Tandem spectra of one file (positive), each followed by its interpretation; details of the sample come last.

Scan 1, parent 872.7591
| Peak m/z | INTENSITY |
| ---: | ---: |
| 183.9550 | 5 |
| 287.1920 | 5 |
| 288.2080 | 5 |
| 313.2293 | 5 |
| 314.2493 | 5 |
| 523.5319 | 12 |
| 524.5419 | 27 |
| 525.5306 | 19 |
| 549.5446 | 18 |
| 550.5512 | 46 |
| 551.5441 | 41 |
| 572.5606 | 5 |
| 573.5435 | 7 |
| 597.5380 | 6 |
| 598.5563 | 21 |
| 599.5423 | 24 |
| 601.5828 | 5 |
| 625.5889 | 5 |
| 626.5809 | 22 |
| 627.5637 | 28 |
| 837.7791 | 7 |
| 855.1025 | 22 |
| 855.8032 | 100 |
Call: Ion formula probably C55H100NO6+. What was isolated is the M+2 isotope of that ion. Retention time: 69.6 min.

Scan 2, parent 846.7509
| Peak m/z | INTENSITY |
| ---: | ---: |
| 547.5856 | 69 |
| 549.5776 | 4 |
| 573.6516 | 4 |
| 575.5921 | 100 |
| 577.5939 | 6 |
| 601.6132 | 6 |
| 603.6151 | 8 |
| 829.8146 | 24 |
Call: Ion formula probably C53H100NO6+. A better scan would help confirm this. Retention time: 69.6 min.

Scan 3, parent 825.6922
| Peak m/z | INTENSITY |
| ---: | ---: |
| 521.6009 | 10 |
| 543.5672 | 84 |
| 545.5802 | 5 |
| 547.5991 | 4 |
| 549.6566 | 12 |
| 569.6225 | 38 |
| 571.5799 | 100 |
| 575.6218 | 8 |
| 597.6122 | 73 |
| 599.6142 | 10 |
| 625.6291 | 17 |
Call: Composition C51H94NaO6+; not identified further. A better scan would help confirm this. Retention time: 69.7 min.

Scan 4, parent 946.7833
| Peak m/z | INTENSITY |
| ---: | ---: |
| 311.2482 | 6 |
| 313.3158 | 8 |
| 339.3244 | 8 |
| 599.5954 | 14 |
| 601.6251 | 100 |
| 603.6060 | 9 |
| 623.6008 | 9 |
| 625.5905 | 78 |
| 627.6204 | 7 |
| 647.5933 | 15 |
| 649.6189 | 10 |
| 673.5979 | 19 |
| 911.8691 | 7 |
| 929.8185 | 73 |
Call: Ion formula probably C61H104NO6+. Retention time: 69.7 min.

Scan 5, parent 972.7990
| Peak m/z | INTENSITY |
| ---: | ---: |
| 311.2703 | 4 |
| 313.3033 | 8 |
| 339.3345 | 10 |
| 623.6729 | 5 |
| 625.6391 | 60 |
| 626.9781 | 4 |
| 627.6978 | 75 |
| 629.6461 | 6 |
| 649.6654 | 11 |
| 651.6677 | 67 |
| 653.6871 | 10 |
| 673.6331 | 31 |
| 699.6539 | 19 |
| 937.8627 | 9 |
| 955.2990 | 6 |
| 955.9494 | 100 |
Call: Ion formula probably C63H106NO6+. Likely class: Glycerolipids. Retention time: 69.7 min.
Fragment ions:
673.6331 C41H85O6+
653.6871 C46H87N+•
651.6677 C43H87O3+
649.6654 C47H85+
623.6729 C42H87O2+

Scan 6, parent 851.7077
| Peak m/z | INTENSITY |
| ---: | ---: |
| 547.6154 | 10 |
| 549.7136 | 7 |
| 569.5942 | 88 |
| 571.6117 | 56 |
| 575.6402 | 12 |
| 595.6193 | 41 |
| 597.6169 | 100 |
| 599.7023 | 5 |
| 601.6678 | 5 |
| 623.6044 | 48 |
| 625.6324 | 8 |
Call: Composition C53H96NaO6+; not identified further. A better scan would help confirm this. Retention time: 69.8 min.

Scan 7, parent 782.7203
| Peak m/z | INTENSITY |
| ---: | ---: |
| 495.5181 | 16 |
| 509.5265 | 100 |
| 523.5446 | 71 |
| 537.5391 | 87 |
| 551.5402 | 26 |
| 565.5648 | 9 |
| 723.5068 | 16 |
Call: Composition C48H96NO6+; not identified further. Retention time: 69.8 min.

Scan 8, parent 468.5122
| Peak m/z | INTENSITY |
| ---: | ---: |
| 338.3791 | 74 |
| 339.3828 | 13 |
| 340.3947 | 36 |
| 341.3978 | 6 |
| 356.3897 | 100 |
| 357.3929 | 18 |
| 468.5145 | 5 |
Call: Ion formula probably C31H66NO+. Retention time: 70.0 min.
Fragment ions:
468.5145 C31H66NO+ precursor
356.3897 C23H50NO+
340.3947 C23H50N+
338.3791 C23H48N+

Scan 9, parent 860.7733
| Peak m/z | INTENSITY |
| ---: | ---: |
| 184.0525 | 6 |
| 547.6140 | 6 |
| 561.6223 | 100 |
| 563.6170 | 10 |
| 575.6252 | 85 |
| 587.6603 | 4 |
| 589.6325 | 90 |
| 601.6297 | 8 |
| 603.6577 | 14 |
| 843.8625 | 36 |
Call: Ion formula probably C54H102NO6+. Retention time: 70.1 min.

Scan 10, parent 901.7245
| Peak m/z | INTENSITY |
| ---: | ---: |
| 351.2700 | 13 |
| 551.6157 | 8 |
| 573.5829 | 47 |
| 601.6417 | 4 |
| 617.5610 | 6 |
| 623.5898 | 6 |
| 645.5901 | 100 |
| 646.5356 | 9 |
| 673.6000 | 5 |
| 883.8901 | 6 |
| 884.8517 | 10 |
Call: Ion formula probably C57H98NaO6+. A better scan would help confirm this. Retention time: 70.1 min.

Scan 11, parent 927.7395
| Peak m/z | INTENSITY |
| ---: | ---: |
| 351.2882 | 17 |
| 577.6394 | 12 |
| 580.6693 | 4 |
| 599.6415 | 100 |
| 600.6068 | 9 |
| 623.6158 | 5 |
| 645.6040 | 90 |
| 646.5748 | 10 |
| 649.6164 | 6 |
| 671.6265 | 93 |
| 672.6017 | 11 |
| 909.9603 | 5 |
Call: Composition C59H100NaO6+; not identified further. A better scan would help confirm this. Retention time: 70.1 min.

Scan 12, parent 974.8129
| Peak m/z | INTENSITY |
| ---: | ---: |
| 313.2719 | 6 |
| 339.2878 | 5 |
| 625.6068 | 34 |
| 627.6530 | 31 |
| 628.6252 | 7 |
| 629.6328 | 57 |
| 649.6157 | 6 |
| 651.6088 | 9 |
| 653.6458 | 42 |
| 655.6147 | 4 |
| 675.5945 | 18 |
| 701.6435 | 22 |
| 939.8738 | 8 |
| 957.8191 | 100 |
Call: Ion formula probably C63H108NO6+. Retention time: 70.3 min.
Fragment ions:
957.8191 C63H107NO5+•
701.6435 C46H85O4+
675.5945 C43H79O5+
653.6458 C42H85O4+
651.6088 C45H79O2+
649.6157 C42H81O4+
628.6252 C39H82NO4+

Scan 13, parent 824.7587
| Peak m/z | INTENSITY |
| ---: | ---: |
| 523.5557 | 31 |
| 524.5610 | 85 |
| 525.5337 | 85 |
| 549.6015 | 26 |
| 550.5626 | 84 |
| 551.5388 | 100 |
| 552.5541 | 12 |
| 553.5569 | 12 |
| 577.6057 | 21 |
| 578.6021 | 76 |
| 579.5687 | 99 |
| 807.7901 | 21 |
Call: Ion formula probably C51H100NO6+. What was isolated is the M+2 isotope of that ion. Retention time: 70.3 min.

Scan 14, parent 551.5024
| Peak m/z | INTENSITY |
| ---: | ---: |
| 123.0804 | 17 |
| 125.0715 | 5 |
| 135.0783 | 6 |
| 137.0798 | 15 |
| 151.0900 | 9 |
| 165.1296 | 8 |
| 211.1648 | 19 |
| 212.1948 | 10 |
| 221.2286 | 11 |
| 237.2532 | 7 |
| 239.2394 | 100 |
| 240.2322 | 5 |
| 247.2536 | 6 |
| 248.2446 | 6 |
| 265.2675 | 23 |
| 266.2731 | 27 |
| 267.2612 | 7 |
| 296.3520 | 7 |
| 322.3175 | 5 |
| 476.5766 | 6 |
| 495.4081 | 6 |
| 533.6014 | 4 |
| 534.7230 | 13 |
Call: Composition C35H67O4+; not identified further. A better scan would help confirm this. Some main peaks are unassigned, so the spectrum may be mixed. Retention time: 70.3 min.

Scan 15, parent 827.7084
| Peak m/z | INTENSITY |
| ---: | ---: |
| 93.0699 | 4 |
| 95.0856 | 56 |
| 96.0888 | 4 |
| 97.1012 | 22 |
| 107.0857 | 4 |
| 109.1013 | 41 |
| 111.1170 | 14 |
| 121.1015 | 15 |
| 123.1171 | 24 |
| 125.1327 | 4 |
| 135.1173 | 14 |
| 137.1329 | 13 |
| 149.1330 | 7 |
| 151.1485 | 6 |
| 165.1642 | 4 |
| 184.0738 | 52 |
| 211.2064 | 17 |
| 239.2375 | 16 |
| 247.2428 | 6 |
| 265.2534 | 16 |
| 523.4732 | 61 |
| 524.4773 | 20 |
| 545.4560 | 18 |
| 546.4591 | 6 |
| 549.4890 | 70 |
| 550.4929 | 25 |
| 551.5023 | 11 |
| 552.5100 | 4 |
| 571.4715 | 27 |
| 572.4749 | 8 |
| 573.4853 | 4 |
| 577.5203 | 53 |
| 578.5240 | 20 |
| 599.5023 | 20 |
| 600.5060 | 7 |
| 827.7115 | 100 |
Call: Fragments with one fitting formula: 165.1642 C12H21+, 151.1485 C11H19+, 149.1330 C11H17+, 137.1329 C10H17+, 135.1173 C10H15+, 125.1327 C9H17+, 123.1171 C9H15+, 121.1015 C9H13+, 111.1170 C8H15+, 109.1013 C8H13+, 107.0857 C8H11+, 97.1012 C7H13+, 95.0856 C7H11+, 93.0699 C7H9+. No confident formula. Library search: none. Retention time: 70.3 min.

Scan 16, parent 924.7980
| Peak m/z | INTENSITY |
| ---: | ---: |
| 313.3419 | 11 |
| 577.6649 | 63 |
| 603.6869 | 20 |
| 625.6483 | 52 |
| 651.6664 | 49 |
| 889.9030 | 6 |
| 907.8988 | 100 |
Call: Ion formula probably C59H106NO6+. Retention time: 70.4 min.
Fragment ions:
651.6664 C43H87O3+
625.6483 C41H85O3+
577.6649 C41H85+

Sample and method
Organism or sample type: Homo sapiens
Acquired on: LTQ Orbitrap Velos
This injection: material: Calu-3 2B4 cells; treatment: icMERS-CoV infection; time: 7 hours; method: lipidomics, positive mode
Study: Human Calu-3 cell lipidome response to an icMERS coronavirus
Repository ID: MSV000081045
